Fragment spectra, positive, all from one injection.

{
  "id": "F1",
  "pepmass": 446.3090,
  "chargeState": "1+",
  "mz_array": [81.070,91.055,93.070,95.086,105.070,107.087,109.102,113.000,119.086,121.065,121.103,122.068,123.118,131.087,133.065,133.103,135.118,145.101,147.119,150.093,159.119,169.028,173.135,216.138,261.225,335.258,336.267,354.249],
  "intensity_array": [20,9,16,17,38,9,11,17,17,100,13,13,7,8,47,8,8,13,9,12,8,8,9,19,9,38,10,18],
  "ann": ["C6H9+","C7H7+","C7H9+","C7H11+","C8H9+","","","","C9H11+","C8H9O+","","","","","C9H9O+","","","C11H13+","","","","","","C14H18NO+","","","","C16H36NO7+"]
}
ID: Tentative composition C21H45NNaO7+. Another ion of the same compound would help confirm this. (p = 0.72). Eluted at 266 s.

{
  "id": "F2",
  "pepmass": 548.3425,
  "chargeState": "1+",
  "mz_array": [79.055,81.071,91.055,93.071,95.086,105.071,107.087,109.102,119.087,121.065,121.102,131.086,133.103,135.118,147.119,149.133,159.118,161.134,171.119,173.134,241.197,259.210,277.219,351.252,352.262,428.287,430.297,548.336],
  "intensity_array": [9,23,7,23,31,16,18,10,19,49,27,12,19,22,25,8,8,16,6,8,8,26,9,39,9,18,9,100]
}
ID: By mass alone: 149.133 C11H17+, 131.086 C10H11+, 109.102 C8H13+, 105.071 C8H9+, 95.086 C7H11+, 93.071 C7H9+, 91.055 C7H7+, 81.071 C6H9+, 79.055 C6H7+. No confident formula. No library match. Eluted at 268 s.

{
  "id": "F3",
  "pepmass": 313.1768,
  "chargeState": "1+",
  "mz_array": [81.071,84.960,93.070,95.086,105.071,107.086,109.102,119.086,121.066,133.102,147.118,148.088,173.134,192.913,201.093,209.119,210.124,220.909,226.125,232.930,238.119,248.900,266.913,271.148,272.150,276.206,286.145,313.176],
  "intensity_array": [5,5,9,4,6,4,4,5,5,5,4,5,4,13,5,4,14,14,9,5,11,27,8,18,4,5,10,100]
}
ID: Ion formula C18H26NaO3+; adduct and structure open. Another ion of the same compound would help confirm this. Eluted at 272 s.

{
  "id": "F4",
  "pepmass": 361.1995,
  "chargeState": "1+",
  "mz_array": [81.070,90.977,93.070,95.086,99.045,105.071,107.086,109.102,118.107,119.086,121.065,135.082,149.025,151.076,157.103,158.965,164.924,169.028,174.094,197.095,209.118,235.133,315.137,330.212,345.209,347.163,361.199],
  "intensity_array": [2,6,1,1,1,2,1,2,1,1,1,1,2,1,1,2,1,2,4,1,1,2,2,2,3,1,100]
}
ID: Ion formula C21H29O5+; adduct and structure open. A better scan would help confirm this. Eluted at 275 s.

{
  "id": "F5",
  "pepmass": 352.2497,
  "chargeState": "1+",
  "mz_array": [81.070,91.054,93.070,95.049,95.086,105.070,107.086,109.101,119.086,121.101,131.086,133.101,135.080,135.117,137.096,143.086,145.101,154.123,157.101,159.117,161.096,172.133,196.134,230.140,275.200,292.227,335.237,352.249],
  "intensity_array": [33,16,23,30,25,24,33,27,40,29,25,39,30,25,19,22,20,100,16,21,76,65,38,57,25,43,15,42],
  "ann": ["C6H9+","C7H7+","C7H9+","C6H7O+","C7H11+","C8H9+","C8H11+","C8H13+","C9H11+","","C10H11+","C10H13+","C9H11O+","C10H15+","C9H13O+","C11H11+","C11H13+","C9H16NO+","C12H13+","C12H15+","C11H13O+","C9H18NO2+","C11H18NO2+","C11H20NO4+","C18H27O2+","C18H30NO2+","","C20H34NO4+ (precursor)"]
}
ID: Tentative composition C20H34NO4+. This spectrum alone may not be enough to confirm it. (p = 0.56). Eluted at 278 s.

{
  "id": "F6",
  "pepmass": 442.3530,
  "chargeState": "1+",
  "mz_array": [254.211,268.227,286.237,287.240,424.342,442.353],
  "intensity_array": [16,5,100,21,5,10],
  "ann": ["C15H28NO2+","C16H30NO2+","C16H32NO3+","","C25H46NO4+","C25H48NO5+ (precursor)"]
}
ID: Tentative composition C25H48NO5+. (p = 0.69). Eluted at 279 s.

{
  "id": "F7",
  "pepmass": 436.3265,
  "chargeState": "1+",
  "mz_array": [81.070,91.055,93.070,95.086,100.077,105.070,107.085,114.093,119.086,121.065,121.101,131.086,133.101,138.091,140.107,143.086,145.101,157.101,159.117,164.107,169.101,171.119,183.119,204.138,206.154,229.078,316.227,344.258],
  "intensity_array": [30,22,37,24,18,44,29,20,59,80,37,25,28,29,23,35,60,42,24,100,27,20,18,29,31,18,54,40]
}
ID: By mass alone: 169.101 C13H13+, 159.117 C12H15+, 157.101 C12H13+, 145.101 C11H13+, 143.086 C11H11+, 133.101 C10H13+, 131.086 C10H11+, 119.086 C9H11+, 107.085 C8H11+, 105.070 C8H9+, 95.086 C7H11+, 93.070 C7H9+, 91.055 C7H7+, 81.070 C6H9+. Often a marker: 91.055 (benzyl or tropylium); isomers are possible. Ranked ion formulas (unconfirmed): C22H46NO7+ 0.40. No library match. Eluted at 280 s.

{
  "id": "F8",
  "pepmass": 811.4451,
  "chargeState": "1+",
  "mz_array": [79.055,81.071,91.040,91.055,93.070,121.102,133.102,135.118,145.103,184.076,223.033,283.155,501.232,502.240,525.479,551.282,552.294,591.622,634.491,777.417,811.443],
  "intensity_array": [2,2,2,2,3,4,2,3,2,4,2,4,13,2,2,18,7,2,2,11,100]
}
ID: By mass alone: 133.102 C10H13+, 93.070 C7H9+, 91.055 C7H7+, 81.071 C6H9+, 79.055 C6H7+. No confident formula. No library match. Eluted at 280 s.

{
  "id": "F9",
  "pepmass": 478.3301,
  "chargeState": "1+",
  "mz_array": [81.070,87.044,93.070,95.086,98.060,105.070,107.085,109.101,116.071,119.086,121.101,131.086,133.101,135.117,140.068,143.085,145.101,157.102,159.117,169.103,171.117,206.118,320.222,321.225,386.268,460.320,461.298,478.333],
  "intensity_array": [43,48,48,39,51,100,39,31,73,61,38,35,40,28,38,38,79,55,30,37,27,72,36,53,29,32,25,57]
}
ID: Mass differences fit H2O to 460.320. By mass alone: 171.117 C13H15+, 159.117 C12H15+, 157.102 C12H13+, 145.101 C11H13+, 143.085 C11H11+, 135.117 C10H15+, 133.101 C10H13+, 131.086 C10H11+, 119.086 C9H11+, 116.071 C5H10NO2+, 109.101 C8H13+, 107.085 C8H11+, 105.070 C8H9+, 95.086 C7H11+, 93.070 C7H9+, 87.044 C4H7O2+, 81.070 C6H9+. Ranked ion formulas (unconfirmed): C26H44N3O5+ 0.22. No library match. Eluted at 286 s.

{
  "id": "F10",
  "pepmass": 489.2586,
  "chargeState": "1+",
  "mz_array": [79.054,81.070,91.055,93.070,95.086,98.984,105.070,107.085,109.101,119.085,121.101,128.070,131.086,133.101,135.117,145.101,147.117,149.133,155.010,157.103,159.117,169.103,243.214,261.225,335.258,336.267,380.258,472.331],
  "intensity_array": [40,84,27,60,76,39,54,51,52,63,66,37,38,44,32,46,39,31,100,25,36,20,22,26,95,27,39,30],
  "ann": ["C6H7+","C6H9+","C7H7+","C7H9+","C7H11+","H4O4P+","C8H9+","C8H11+","C8H13+","C9H11+","","","C10H11+","C10H13+","C10H15+","C11H13+","C11H15+","C11H17+","C3H8O5P+","","C12H15+","","","","C21H35O3+","C21H36O3+•","",""]
}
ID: Tentative composition C24H42O8P+. Another ion of the same compound would help confirm this. (p = 0.76). Eluted at 294 s.

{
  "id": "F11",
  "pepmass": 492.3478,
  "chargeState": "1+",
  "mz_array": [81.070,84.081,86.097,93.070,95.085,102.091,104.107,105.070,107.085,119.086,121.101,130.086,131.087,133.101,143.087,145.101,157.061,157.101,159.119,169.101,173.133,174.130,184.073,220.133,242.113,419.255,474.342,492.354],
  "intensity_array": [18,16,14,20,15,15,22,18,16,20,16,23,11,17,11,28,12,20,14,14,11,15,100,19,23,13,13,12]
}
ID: By mass alone: 173.133 C13H17+, 169.101 C13H13+, 157.101 C12H13+, 145.101 C11H13+, 133.101 C10H13+, 119.086 C9H11+, 107.085 C8H11+, 105.070 C8H9+, 104.107 C5H14NO+, 95.085 C7H11+, 93.070 C7H9+, 86.097 C5H12N+, 84.081 C5H10N+, 81.070 C6H9+. Often a marker: 104.107 (choline), 84.081 (lysine or pipecolate immonium); isomers are possible. No confident formula. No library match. Eluted at 296 s.

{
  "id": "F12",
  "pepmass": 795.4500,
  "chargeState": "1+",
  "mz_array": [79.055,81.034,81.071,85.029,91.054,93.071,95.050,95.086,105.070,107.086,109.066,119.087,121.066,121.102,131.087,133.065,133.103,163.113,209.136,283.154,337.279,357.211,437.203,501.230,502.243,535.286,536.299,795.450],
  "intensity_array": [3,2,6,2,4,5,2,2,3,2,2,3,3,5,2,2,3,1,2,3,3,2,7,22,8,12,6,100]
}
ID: By mass alone: 121.066 C8H9O+, 119.087 C9H11+, 109.066 C7H9O+, 107.086 C8H11+, 105.070 C8H9+, 95.086 C7H11+, 95.050 C6H7O+, 93.071 C7H9+, 91.054 C7H7+, 85.029 C4H5O2+, 81.071 C6H9+, 81.034 C5H5O+, 79.055 C6H7+. Often a marker: 91.054 (benzyl or tropylium); isomers are possible. No confident formula. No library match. Eluted at 297 s.

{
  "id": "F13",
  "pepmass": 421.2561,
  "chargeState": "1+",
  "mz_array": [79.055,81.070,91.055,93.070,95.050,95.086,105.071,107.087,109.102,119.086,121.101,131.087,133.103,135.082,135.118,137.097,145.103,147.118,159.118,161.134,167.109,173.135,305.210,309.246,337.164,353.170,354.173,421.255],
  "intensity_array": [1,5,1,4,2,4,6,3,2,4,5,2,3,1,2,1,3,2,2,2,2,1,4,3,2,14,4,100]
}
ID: By mass alone: 137.097 C9H13O+, 119.086 C9H11+, 95.086 C7H11+, 95.050 C6H7O+, 93.070 C7H9+, 91.055 C7H7+, 81.070 C6H9+, 79.055 C6H7+. No confident formula. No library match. Eluted at 298 s.

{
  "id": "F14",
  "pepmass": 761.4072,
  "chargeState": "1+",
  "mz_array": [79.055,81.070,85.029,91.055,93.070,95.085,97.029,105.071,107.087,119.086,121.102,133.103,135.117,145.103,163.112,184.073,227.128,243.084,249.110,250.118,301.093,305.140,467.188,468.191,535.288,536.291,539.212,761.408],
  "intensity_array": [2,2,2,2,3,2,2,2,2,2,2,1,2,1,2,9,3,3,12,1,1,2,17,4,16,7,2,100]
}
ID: By mass alone: 135.117 C10H15+, 119.086 C9H11+, 105.071 C8H9+, 97.029 C5H5O2+, 95.085 C7H11+, 93.070 C7H9+, 91.055 C7H7+, 85.029 C4H5O2+, 81.070 C6H9+, 79.055 C6H7+. No confident formula. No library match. Eluted at 302 s.

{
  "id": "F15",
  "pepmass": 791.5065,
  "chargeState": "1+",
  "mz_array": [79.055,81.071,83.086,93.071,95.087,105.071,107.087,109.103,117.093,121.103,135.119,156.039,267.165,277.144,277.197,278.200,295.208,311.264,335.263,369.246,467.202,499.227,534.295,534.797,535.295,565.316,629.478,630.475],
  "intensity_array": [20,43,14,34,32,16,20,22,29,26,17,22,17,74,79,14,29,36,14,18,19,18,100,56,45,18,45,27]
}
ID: By mass alone: 83.086 C6H11+. No confident formula. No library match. Eluted at 304 s.

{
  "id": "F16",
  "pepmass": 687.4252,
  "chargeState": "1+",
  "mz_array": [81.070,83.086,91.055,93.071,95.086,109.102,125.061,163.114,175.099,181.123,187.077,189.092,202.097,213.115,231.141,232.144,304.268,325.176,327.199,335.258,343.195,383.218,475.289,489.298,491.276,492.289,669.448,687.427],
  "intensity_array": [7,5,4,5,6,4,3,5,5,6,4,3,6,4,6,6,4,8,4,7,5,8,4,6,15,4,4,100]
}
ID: By mass alone: 95.086 C7H11+, 93.071 C7H9+, 91.055 C7H7+, 83.086 C6H11+, 81.070 C6H9+. Often a marker: 91.055 (benzyl or tropylium); isomers are possible. No confident formula. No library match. Eluted at 315 s.

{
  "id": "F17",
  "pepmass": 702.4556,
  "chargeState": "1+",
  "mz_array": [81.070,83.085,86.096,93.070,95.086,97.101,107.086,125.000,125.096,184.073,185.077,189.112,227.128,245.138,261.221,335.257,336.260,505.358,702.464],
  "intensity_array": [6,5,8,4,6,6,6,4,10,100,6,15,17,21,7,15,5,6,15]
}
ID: By mass alone: 107.086 C8H11+, 97.101 C7H13+, 95.086 C7H11+, 86.096 C5H12N+, 81.070 C6H9+. No confident formula. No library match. Eluted at 319 s.

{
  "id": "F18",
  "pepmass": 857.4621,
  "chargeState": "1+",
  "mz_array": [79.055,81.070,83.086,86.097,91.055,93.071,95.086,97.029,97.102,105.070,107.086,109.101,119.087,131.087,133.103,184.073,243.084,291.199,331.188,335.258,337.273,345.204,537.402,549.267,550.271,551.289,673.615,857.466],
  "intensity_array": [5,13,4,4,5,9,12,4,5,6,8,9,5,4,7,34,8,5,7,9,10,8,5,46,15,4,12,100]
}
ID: By mass alone: 109.101 C8H13+, 107.086 C8H11+, 105.070 C8H9+, 97.102 C7H13+, 97.029 C5H5O2+, 95.086 C7H11+, 93.071 C7H9+, 91.055 C7H7+, 86.097 C5H12N+, 83.086 C6H11+, 81.070 C6H9+, 79.055 C6H7+. No confident formula. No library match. Eluted at 321 s.

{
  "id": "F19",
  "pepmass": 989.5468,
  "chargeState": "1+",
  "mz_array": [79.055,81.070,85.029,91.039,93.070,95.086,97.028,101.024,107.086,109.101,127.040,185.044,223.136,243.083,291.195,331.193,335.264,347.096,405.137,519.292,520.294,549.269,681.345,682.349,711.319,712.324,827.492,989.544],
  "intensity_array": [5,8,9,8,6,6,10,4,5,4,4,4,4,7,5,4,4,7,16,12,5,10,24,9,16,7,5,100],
  "ann": ["C6H7+","C6H9+","C4H5O2+","C3H7O3+","C7H9+","C7H11+","C5H5O2+","","C8H11+","C8H13+","","C8H9O5+","","C9H16NaO6+","","","","","","","","","","","","","C45H72NaO12+","C51H82NaO17+ (precursor)"]
}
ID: Tentative composition C51H82NaO17+. (p = 0.62). Eluted at 332 s.

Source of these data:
Source: Zea mays
MS platform: Q-Exactive
Preparation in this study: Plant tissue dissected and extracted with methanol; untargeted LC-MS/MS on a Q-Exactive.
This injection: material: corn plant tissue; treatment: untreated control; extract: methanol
Study: Corn-Bacillus Interaction V
